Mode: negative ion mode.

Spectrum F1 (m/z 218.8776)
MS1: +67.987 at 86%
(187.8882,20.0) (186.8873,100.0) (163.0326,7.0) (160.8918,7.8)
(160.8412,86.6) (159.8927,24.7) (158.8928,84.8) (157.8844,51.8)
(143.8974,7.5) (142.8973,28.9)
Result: Likely inorganic or metal-containing ion. (p = 0.80). Elutes at 36.0 min. Collision energy 21.5.

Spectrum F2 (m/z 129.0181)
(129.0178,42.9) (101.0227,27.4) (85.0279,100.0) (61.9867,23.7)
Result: Likely inorganic or metal-containing ion. A better scan would help confirm this. (p = 0.78) The spectrum may be mixed. Elutes at 36.1 min. Collision energy 21.5.

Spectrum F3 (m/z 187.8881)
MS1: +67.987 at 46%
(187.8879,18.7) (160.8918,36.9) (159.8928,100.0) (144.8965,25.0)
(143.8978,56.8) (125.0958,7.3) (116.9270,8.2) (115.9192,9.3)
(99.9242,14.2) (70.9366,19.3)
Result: Likely inorganic or metal-containing ion. (p = 0.80). Elutes at 36.1 min. Collision energy 21.5.

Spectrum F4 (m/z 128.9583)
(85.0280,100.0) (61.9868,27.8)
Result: Likely inorganic or metal-containing ion. A better scan would help confirm this. (p = 0.78) The spectrum may be mixed. Elutes at 36.0 min. Collision energy 21.5.

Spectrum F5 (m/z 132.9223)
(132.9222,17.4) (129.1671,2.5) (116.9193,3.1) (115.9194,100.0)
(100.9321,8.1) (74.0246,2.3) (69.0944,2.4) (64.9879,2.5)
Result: Likely inorganic or metal-containing ion. A better scan would help confirm this. (p = 0.78). Elutes at 36.1 min. Collision energy 21.5.

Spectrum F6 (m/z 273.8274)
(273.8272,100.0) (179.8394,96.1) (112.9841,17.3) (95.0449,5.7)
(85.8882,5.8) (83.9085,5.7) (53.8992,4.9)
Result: Likely inorganic or metal-containing ion. (p = 0.65). Elutes at 36.1 min. Collision energy 21.5.

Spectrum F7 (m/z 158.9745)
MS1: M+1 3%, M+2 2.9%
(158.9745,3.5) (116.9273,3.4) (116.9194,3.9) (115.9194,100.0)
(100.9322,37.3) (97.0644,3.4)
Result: Likely inorganic or metal-containing ion. (p = 0.80). Elutes at 36.1 min. Collision energy 21.5.

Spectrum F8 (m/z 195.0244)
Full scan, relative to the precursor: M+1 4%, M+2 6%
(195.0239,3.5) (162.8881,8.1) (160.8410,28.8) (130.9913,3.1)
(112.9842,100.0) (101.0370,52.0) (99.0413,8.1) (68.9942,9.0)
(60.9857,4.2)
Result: Likely inorganic or metal-containing ion. (p = 0.80). Elutes at 36.1 min. Collision energy 21.5.

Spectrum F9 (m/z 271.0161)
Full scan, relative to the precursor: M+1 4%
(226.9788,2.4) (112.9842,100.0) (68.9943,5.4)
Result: Likely inorganic or metal-containing ion. (p = 0.80). Elutes at 36.1 min. Collision energy 21.5.

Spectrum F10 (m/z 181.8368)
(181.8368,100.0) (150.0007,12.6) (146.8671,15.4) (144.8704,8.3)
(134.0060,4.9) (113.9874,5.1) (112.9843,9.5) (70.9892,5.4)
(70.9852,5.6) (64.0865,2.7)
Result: Likely inorganic or metal-containing ion. (p = 0.80). Elutes at 36.1 min. Collision energy 21.5.

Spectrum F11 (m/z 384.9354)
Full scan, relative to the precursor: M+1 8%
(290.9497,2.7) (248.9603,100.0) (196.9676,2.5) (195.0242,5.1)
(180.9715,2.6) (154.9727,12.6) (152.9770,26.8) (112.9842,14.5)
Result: Likely inorganic or metal-containing ion. (p = 0.80). Elutes at 36.1 min. Collision energy 21.5.

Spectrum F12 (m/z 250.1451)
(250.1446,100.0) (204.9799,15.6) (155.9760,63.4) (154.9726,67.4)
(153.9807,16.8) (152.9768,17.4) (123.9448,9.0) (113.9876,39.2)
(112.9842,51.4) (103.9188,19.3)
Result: Likely inorganic or metal-containing ion. (p = 0.80) The spectrum may be mixed. Elutes at 36.0 min. Collision energy 21.5.

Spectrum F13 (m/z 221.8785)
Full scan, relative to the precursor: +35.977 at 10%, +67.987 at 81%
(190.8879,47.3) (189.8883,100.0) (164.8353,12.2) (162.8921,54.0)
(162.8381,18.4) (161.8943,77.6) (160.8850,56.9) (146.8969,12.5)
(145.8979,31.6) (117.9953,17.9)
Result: Likely inorganic or metal-containing ion. (p = 0.80). Elutes at 36.1 min. Collision energy 21.5.

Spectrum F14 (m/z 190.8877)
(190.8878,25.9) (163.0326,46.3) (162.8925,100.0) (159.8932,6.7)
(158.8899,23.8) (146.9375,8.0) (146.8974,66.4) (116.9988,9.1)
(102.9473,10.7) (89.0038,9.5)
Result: Likely inorganic or metal-containing ion. (p = 0.80) The spectrum may be mixed. Elutes at 36.0 min. Collision energy 21.5.

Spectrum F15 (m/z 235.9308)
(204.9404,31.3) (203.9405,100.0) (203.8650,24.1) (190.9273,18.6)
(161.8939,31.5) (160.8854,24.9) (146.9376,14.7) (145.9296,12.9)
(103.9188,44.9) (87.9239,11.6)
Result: Likely inorganic or metal-containing ion. (p = 0.80) The spectrum may be mixed. Elutes at 36.1 min. Collision energy 21.5.

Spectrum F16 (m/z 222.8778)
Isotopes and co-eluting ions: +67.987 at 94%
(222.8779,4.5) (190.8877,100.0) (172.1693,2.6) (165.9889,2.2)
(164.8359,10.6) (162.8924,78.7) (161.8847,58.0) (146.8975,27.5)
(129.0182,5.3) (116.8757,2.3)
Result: Likely inorganic or metal-containing ion. (p = 0.80). Elutes at 36.1 min. Collision energy 21.5.

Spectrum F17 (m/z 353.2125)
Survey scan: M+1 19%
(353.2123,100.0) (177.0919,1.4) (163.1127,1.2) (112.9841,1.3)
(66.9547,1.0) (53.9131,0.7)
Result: Fragment formulas: 177.0919 C11H13O2-, 163.1127 C11H15O-. Ion formula probably C23H29O3-. Elutes at 36.1 min. Collision energy 21.5.

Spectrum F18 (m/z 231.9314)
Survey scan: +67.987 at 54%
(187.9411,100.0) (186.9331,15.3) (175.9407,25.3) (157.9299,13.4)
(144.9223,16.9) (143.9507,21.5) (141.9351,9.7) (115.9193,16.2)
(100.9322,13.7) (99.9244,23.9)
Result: Likely inorganic or metal-containing ion. (p = 0.80). Elutes at 36.1 min. Collision energy 21.5.

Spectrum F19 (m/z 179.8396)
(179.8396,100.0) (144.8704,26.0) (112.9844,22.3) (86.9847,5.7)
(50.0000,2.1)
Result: Likely inorganic or metal-containing ion. (p = 0.80). Elutes at 36.1 min. Collision energy 21.5.

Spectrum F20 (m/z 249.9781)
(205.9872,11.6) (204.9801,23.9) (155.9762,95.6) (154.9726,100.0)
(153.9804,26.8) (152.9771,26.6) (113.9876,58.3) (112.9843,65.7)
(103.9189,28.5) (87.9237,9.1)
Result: Likely inorganic or metal-containing ion. (p = 0.80) The spectrum may be mixed. Elutes at 36.1 min. Collision energy 21.5.

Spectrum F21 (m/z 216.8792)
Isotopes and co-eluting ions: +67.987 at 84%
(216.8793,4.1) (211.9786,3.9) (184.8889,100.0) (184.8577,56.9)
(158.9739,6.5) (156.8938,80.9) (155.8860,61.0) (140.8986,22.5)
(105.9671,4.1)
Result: Likely inorganic or metal-containing ion. (p = 0.80). Elutes at 36.1 min. Collision energy 21.5.

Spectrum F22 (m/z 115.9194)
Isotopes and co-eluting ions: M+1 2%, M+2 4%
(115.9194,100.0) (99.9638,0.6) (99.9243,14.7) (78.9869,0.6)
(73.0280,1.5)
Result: Likely inorganic or metal-containing ion. (p = 0.65). Elutes at 36.1 min. Collision energy 21.5.

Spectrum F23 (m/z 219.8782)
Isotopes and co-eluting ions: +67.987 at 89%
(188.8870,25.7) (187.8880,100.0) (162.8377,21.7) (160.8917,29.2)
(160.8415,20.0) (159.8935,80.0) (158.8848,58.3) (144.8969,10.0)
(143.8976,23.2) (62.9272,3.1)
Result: Likely inorganic or metal-containing ion. (p = 0.80). Elutes at 36.1 min. Collision energy 21.5.

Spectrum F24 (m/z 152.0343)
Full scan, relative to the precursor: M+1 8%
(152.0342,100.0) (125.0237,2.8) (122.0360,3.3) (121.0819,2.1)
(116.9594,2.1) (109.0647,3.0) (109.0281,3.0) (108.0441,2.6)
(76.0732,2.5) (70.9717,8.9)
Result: Mass differences fit HCN to 125.0237, HNCO to 109.0281, CO2 to 108.0441. Elutes at 36.0 min. Collision energy 21.5.

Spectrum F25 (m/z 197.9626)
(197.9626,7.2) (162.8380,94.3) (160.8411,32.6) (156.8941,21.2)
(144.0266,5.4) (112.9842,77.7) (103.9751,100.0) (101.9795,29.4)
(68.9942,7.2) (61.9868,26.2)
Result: Likely inorganic or metal-containing ion. (p = 0.80) The spectrum may be mixed. Elutes at 36.1 min. Collision energy 21.5.

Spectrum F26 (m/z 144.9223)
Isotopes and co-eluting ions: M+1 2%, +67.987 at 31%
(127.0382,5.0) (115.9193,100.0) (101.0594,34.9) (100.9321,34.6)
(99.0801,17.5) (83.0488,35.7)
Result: Likely inorganic or metal-containing ion. (p = 0.80). Elutes at 36.1 min. Collision energy 21.5.

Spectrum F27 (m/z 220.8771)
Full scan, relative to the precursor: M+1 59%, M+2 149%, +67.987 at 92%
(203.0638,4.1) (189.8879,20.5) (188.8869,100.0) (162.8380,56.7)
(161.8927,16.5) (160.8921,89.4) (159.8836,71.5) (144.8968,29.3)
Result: Likely inorganic or metal-containing ion. (p = 0.80). Elutes at 36.1 min. Collision energy 21.5.

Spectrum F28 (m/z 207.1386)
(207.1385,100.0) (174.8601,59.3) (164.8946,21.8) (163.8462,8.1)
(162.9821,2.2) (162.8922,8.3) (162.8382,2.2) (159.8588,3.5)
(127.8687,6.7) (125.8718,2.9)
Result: Likely inorganic or metal-containing ion. (p = 0.80) The spectrum may be mixed. Elutes at 36.1 min. Collision energy 21.5.

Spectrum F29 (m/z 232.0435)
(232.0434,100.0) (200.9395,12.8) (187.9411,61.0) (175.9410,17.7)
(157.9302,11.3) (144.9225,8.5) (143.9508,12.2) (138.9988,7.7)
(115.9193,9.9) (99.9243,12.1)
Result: Likely inorganic or metal-containing ion. (p = 0.80) The spectrum may be mixed. Elutes at 36.1 min. Collision energy 21.5.

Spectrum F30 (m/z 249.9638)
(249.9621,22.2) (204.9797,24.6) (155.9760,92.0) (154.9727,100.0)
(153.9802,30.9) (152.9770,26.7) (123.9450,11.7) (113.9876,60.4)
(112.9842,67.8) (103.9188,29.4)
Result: Likely inorganic or metal-containing ion. (p = 0.80) The spectrum may be mixed. Elutes at 36.1 min. Collision energy 21.5.

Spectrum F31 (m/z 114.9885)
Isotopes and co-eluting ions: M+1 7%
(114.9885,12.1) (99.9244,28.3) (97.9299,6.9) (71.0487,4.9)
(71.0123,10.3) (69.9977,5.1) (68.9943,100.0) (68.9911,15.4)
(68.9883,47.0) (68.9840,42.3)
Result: Likely inorganic or metal-containing ion. A better scan would help confirm this. (p = 0.78). Elutes at 36.0 min. Collision energy 21.5.

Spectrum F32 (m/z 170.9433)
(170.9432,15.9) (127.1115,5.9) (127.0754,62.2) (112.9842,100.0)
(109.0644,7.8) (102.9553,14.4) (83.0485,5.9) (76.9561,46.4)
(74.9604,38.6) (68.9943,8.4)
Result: Likely inorganic or metal-containing ion. (p = 0.80) The spectrum may be mixed. Elutes at 36.1 min. Collision energy 21.5.

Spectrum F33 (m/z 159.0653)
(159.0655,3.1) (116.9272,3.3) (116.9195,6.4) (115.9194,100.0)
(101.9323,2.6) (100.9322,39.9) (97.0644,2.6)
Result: Likely inorganic or metal-containing ion. (p = 0.80) The spectrum may be mixed. Elutes at 36.1 min. Collision energy 21.5.

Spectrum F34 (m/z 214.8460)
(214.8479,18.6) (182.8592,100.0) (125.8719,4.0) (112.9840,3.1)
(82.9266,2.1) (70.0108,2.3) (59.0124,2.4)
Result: Likely inorganic or metal-containing ion. A better scan would help confirm this. (p = 0.78) The spectrum may be mixed. Elutes at 36.1 min. Collision energy 21.5.

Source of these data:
Sample origin: Solanum lycopersicum
Mass spectrometer: Thermo Q Exactive Plus Orbitrap
Preparation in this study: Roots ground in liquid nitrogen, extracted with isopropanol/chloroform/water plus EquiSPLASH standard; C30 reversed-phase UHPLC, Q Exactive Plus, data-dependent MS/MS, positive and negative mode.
This injection: treatment: control (no waterlogging); strain: Moneymaker; method: C30 reversed phase, negative mode; extract: isopropanol/chloroform/methanol lipid extraction; material: roots
Project: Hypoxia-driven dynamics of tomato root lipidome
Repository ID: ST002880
